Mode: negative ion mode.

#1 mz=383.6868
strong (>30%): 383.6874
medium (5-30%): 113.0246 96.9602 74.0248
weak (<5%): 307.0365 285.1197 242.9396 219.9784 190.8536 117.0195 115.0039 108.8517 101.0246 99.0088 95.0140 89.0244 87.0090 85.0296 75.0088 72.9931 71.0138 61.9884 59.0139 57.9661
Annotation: No formula scored well. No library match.
